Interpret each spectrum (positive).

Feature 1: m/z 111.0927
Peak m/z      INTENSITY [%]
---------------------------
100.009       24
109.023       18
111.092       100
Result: Ion formula probably C6H11N2+. This scan alone may not settle the call. Observed at 9.2 min.

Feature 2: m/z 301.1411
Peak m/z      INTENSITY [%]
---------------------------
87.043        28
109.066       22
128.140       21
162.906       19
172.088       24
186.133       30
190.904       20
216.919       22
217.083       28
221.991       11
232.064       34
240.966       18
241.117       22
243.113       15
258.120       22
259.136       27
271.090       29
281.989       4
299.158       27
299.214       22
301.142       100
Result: Ion formula probably C16H22NaO4+. This scan alone may not settle the call. Much of the strong signal is not assigned to this ion. Observed at 9.2 min.

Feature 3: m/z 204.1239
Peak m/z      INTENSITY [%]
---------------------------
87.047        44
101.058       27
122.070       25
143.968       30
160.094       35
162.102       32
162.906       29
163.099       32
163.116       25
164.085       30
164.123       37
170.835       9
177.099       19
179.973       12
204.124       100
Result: Ion formula probably C9H18NO4+. This scan alone may not settle the call. Much of the strong signal is not assigned to this ion. Observed at 9.2 min.

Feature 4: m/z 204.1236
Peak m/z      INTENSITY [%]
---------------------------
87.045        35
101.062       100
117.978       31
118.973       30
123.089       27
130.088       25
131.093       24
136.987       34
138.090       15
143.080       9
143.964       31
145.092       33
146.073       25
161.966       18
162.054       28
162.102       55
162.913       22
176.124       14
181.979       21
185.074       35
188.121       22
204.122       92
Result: Ion formula probably C9H18NO4+. This scan alone may not settle the call. Much of the strong signal is not assigned to this ion. Observed at 9.3 min.

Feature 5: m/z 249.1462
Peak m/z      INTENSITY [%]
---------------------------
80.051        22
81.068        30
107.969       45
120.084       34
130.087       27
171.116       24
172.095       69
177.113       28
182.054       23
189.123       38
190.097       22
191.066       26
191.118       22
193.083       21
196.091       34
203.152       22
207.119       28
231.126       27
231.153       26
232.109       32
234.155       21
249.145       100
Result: Neutral losses: C4H8 to 193.083. By mass alone: 130.087 C6H12NO2+. Observed at 9.3 min.

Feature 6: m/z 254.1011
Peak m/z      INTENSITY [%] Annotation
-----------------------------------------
86.059        2
87.045        9
101.066       1
135.109       2
155.034       1
172.012       1
172.030       2
172.098       100           C8H14NO3+
173.102       16
173.135       1
174.099       2
186.115       7
187.116       2
194.079       8             C8H13NNaO3+
195.077       3
214.106       1
215.073       2
217.160       1
235.200       2
235.288       1
250.235       2
254.101       100           precursor
Result: [M+Na]+ of C10H17NO5; best candidate, uncertain: 2-[acetyl(2-acetyloxyethyl)amino]ethyl acetate, CC(=O)OCCN(CCOC(C)=O)C(C)=O. Class: Carboxylic acids and derivatives. This scan alone may not settle the call. Observed at 9.3 min.
Structure candidates for C10H17NO5 [M+Na]+, most likely first: 53% 2-[acetyl(2-acetyloxyethyl)amino]ethyl acetate, CC(=O)OCCN(CCOC(C)=O)C(C)=O; 47% other

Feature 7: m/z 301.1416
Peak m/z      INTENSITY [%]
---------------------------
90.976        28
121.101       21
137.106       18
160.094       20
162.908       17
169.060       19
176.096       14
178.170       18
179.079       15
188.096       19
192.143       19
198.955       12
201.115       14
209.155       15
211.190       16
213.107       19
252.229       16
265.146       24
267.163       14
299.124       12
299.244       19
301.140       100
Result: Ion formula probably C16H22NaO4+. Much of the strong signal is not assigned to this ion. Observed at 9.3 min.

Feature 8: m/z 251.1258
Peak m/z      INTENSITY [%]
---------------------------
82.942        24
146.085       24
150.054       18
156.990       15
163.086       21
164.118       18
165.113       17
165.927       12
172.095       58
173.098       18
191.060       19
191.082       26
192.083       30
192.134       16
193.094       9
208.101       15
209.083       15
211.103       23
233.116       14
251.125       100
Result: Ion formula probably C12H20NaO4+. This scan alone may not settle the call. Much of the strong signal is not assigned to this ion. Observed at 9.3 min.

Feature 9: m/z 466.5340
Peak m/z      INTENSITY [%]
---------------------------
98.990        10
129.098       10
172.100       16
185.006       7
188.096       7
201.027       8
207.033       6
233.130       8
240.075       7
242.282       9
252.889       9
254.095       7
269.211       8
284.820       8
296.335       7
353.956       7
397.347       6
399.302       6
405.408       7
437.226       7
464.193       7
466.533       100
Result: Ion formula probably C32H68N+. This scan alone may not settle the call. Observed at 9.3 min.

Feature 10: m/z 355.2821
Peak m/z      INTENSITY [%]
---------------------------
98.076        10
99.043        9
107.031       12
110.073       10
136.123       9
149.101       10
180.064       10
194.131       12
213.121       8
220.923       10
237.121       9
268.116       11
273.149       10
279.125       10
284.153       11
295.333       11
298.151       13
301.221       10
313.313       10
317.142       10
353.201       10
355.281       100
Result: Ion formula probably C19H40NaO4+. This ion alone may not settle the call. Observed at 9.3 min.

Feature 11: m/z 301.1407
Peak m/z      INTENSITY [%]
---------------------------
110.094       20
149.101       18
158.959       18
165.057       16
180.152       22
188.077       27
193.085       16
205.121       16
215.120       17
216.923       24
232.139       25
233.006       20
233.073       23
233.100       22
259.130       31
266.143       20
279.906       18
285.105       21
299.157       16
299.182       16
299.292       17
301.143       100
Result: Ion formula probably C16H22NaO4+. This scan alone may not settle the call. Much of the strong signal is not assigned to this ion. Observed at 9.3 min.

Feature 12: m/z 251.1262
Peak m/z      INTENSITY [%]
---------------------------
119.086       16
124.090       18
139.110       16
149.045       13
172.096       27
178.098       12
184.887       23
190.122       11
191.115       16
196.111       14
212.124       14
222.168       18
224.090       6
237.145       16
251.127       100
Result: Ion formula probably C12H20NaO4+. This scan alone may not settle the call. Observed at 9.3 min.

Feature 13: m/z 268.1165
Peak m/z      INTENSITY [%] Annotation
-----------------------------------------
86.063        6
87.046        14
96.047        8
101.061       19            C5H9O2+
126.091       4             C7H12NO+
130.085       4
155.043       5
172.097       50            C8H14NO3+
173.107       6
186.035       4
186.113       56            C9H16NO3+
187.121       11
194.083       7
207.102       5
208.097       9             C11H14NO3+
209.123       8
249.116       6
249.147       13
250.153       7
251.157       5
266.251       4
268.116       100           precursor
Result: C11H19NNaO5+; most likely C11H19NO5 as [M+Na]+. No structure assigned. This scan alone may not settle the call. Observed at 9.4 min.
Structure candidates for C11H19NO5 [M+Na]+, most likely first: 8% CC(=O)OCCCN(CCOC(C)=O)C(C)=O (in silico); 4% CC(=O)OCCN1CCC(O)C1COC(C)=O; 88% other

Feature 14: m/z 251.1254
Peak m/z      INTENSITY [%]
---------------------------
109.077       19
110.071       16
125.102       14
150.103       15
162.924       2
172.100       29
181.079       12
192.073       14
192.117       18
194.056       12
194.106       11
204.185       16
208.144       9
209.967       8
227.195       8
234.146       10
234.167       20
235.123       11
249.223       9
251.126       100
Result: Ion formula probably C12H20NaO4+. This scan alone may not settle the call. Observed at 9.4 min.

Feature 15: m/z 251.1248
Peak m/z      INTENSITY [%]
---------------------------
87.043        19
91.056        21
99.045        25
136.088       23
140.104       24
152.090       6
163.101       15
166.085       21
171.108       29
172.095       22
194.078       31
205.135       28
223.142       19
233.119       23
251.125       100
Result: Ion formula probably C12H20NaO4+. This scan alone may not settle the call. Observed at 9.5 min.

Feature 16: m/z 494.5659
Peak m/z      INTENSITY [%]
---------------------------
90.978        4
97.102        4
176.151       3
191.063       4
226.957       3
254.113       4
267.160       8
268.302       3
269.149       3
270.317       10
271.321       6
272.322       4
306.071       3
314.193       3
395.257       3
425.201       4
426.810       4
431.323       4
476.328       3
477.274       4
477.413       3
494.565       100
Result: Ion formula probably C34H72N+. Observed at 9.5 min.

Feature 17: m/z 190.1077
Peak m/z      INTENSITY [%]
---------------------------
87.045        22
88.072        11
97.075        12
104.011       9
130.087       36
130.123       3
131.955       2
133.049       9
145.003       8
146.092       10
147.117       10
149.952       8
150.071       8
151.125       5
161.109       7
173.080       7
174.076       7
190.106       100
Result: Neutral losses: NH3 to 173.080, C2H4O2 to 130.087. By mass alone: 130.123 C7H16NO+, 130.087 C6H12NO2+, 87.045 C4H7O2+. Observed at 9.5 min.

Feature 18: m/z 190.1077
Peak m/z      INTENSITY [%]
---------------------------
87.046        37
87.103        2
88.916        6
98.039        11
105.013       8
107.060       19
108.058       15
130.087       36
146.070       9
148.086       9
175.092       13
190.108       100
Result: Ion formula C8H16NO4+; adduct and structure open. This scan alone may not settle the call. Observed at 9.5 min.

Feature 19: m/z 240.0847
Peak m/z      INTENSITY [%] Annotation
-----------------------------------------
87.043        17            C4H7O2+
88.046        24
95.083        15
122.035       11
130.087       18            C6H12NO2+
143.104       16
156.087       17
158.085       45
172.097       100           C8H14NO3+
172.174       6
173.106       20
180.067       8
183.072       14
200.119       20
201.129       9
240.086       65            precursor
Result: Ion formula probably C9H15NNaO5+. This ion alone may not settle the call. Observed at 9.5 min.

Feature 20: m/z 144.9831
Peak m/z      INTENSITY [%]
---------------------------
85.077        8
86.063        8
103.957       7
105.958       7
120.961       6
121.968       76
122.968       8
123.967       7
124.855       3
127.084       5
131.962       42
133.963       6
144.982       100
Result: Likely inorganic or metal-containing ion. Observed at 9.6 min.

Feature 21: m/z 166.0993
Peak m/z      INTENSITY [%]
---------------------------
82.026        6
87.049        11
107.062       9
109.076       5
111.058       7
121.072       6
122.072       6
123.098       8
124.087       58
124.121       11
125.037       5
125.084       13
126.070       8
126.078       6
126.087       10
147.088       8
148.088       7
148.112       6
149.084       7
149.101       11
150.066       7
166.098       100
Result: Neutral losses: H2O to 148.088. By mass alone: 109.076 C6H9N2+. Observed at 9.6 min.

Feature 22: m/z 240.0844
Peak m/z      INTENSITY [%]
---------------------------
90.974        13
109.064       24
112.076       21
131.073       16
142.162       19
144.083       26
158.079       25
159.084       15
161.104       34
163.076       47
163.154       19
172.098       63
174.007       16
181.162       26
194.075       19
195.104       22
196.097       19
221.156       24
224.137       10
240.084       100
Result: By mass alone: 172.098 C8H14NO3+, 112.076 C6H10NO+. Observed at 9.6 min.

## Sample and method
Organism or sample type: Homo sapiens
Mass spectrometer: maXis
Preparation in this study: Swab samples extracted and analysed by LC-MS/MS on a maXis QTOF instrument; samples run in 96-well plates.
Sample: material: skin of right hand
Title: Amazon skin and environmental samples
Keywords: Amazon, skin, environment
Repository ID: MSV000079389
